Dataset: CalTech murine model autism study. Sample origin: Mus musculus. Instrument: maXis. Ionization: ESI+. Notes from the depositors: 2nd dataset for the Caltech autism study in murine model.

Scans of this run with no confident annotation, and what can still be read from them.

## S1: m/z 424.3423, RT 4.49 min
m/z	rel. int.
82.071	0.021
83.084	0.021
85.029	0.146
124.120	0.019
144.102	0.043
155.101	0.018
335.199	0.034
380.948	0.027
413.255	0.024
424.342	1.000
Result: Composition C25H46NO4+; not identified further.

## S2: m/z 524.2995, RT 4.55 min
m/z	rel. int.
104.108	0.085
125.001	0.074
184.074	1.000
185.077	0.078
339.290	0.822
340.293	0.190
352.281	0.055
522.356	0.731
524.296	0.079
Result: Likely formula C24H46NO9P ([M+H]+, ion C24H47NO9P+). Likely class: Glycerophospholipids. A better scan would help confirm this.
Peaks:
- 524.296 = C24H47NO9P+ precursor
- 339.290 = C21H39O3+
- 184.074 = C5H15NO4P+
- 104.108 = C5H14NO+

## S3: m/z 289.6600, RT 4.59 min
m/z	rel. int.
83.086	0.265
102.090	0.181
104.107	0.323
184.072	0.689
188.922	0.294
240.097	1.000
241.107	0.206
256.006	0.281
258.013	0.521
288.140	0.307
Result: Low-mass fragments fit 83.086 C6H11+.

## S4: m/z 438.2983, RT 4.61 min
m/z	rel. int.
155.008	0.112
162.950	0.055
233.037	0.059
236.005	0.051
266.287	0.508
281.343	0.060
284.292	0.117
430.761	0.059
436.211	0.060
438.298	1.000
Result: Tentative composition C21H45NO6P+.

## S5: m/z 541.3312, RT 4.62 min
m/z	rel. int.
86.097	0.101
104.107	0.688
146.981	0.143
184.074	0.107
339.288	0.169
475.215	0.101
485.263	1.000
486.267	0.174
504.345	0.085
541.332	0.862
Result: Low-mass fragments fit 104.107 C5H14NO+, 86.097 C5H12N+.

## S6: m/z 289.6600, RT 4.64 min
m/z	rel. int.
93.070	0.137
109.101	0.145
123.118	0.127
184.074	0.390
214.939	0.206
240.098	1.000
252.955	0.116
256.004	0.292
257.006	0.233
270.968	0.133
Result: No confident match or formula.

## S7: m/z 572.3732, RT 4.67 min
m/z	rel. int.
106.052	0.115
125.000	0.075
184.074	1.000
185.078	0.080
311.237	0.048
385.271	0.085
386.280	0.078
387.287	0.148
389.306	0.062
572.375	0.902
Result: A weak lead: LPC 22:4, C30H54NO7P, [M+H]+. A better scan would help confirm this.
Peaks:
- 572.375 = C30H55NO7P+ precursor
- 389.306 = C25H41O3+
- 385.271 = C18H42O6P+
- 311.237 = C22H31O+
- 184.074 = C5H15NO4P+
- 125.000 = C2H6O4P+

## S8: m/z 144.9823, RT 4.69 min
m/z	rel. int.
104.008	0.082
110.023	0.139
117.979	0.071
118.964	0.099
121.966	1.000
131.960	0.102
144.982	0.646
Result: Reads as inorganic or metal-containing ion.

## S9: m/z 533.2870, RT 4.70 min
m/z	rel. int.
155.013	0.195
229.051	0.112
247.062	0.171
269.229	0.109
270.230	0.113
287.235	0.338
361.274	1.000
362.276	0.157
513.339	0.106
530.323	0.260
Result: Likely the lipid LPG 20:4 (C26H45O9P, [M+H]+).
Peaks:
- 361.274 = C23H37O3+
- 229.051 = C13H9O4+

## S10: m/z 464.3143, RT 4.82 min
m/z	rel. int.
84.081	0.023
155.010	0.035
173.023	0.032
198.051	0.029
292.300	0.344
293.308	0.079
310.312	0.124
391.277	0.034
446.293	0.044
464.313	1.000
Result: Likely the lipid LPE O-18:2 (C23H46NO6P, [M+H]+).
Peaks:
- 464.313 = C23H47NO6P+ precursor
- 310.312 = C20H40NO+
- 292.300 = C20H38N+
- 155.010 = C3H8O5P+
- 84.081 = C5H10N+

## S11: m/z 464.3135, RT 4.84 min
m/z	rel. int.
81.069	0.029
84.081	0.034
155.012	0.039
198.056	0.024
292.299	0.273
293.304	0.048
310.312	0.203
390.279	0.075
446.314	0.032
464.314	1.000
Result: Likely the lipid LPE O-18:2 (C23H46NO6P, [M+H]+).
Peaks:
- 464.314 = C23H47NO6P+ precursor
- 390.279 = C20H41NO4P+
- 310.312 = C20H40NO+
- 292.299 = C20H38N+
- 84.081 = C5H10N+
- 81.069 = C6H9+

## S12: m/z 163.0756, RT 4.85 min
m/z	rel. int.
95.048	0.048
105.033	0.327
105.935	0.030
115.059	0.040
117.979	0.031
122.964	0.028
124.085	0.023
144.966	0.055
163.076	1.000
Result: Likely formula C10H10O2 ([M+H]+, ion C10H11O2+).

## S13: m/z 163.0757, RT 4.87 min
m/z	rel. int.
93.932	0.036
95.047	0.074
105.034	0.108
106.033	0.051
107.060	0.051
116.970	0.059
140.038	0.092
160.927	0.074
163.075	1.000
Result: Likely formula C10H10O2 ([M+H]+, ion C10H11O2+).

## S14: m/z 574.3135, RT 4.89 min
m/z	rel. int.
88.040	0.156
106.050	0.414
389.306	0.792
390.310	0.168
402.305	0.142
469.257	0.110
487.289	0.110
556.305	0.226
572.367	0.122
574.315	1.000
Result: Likely the lipid LPS 22:4 (C28H48NO9P, [M+H]+).
Peaks:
- 574.315 = C28H49NO9P+ precursor
- 556.305 = C28H47NO8P+
- 389.306 = C25H41O3+
- 106.050 = C3H8NO3+
- 88.040 = C3H6NO2+

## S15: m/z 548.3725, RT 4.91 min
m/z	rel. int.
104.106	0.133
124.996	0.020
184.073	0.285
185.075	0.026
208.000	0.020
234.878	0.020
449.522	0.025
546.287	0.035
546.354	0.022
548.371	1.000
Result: Likely the lipid LPC 20:2 (C28H54NO7P, [M+H]+).
Peaks:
- 548.371 = C28H55NO7P+ precursor
- 184.073 = C5H15NO4P+
